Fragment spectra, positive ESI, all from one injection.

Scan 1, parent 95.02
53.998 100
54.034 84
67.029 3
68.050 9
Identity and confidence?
No confident match or formula. Observed at 351 s.

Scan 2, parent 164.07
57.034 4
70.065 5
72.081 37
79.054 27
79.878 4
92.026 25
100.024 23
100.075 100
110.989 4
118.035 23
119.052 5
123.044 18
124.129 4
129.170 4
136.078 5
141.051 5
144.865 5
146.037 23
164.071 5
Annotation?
Fragments with one fitting formula: 123.044 C7H7O2+, 100.075 C5H10NO+, 79.054 C6H7+, 72.081 C4H10N+. Observed at 353 s.

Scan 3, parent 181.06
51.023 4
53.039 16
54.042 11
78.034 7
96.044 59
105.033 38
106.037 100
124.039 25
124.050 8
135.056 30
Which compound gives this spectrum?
Fragments with one fitting formula: 124.039 C6H6NO2+, 96.044 C5H6NO+, 78.034 C5H4N+, 53.039 C4H5+. Observed at 359 s.

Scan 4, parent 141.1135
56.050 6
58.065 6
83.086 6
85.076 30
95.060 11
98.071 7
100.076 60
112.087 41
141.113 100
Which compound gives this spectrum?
Fragments with one fitting formula: 112.087 C5H10N3+, 100.076 C5H10NO+, 98.071 C4H8N3+, 95.060 C5H7N2+, 85.076 C4H9N2+, 83.086 C6H11+, 58.065 C3H8N+, 56.050 C3H6N+. Observed at 362 s.

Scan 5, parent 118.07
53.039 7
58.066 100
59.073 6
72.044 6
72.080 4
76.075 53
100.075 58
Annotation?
Fragments with one fitting formula: 58.066 C3H8N+. Observed at 364 s.

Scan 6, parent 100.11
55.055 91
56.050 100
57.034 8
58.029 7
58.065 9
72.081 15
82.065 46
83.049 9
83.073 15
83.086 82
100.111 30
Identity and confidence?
Not annotated. Observed at 364 s.

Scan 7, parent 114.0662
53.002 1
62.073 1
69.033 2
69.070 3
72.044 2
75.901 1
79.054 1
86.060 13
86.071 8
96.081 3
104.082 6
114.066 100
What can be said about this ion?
Fragments with one fitting formula: 86.071 C3H8N3+, 86.060 C4H8NO+, 72.044 C3H6NO+, 69.070 C5H9+, 69.033 C4H5O+. Observed at 365 s.

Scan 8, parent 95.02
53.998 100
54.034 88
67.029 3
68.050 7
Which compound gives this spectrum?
No confident match or formula. Observed at 372 s.

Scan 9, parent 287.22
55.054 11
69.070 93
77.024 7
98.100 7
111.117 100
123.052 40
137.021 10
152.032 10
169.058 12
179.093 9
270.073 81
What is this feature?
Fragments with one fitting formula: 111.117 C8H15+, 69.070 C5H9+, 55.054 C4H7+. Observed at 374 s.

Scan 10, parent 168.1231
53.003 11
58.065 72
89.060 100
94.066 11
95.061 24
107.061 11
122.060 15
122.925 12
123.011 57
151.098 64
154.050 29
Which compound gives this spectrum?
Fragments with one fitting formula: 151.098 C7H11N4+, 95.061 C5H7N2+. Observed at 375 s.

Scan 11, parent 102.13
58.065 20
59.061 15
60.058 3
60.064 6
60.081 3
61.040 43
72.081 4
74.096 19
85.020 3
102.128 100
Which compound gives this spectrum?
Fragments with one fitting formula: 58.065 C3H8N+. Observed at 375 s.

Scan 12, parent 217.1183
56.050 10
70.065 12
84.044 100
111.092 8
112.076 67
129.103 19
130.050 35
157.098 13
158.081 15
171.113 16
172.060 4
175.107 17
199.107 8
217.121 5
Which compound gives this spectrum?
Fragments with one fitting formula: 171.113 C8H15N2O2+, 158.081 C7H12NO3+, 130.050 C5H8NO3+, 112.076 C6H10NO+, 111.092 C6H11N2+, 84.044 C4H6NO+, 70.065 C4H8N+, 56.050 C3H6N+. Often a marker: 84.044 (glutamate or glutamine fragment); isomers are possible. Observed at 377 s.

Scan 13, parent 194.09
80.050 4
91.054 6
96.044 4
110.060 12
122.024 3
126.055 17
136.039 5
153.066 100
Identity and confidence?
Fragments with one fitting formula: 126.055 C6H8NO2+. Observed at 380 s.

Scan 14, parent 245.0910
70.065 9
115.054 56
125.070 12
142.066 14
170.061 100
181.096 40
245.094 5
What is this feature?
Fragments with one fitting formula: 142.066 C10H8N+, 115.054 C9H7+, 70.065 C4H8N+. Observed at 382 s.

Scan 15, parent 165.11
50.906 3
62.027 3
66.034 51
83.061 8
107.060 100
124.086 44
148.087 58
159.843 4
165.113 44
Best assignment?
Fragments with one fitting formula: 83.061 C4H7N2+. Observed at 384 s.

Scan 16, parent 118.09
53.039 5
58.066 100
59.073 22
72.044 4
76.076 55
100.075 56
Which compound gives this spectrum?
No annotation. Observed at 387 s.

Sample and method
Organism or sample type: Homo sapiens
Mass spectrometer: Q Exactive
Preparation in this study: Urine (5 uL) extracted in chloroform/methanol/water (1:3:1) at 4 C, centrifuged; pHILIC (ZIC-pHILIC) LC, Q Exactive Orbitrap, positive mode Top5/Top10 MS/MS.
Run details: clinical group: resistant hypertension patients; method: pHILIC, Q Exactive, positive mode MS/MS; material: urine; smoking: NonSmoker; extract: chloroform/methanol/water (1:3:1)
Data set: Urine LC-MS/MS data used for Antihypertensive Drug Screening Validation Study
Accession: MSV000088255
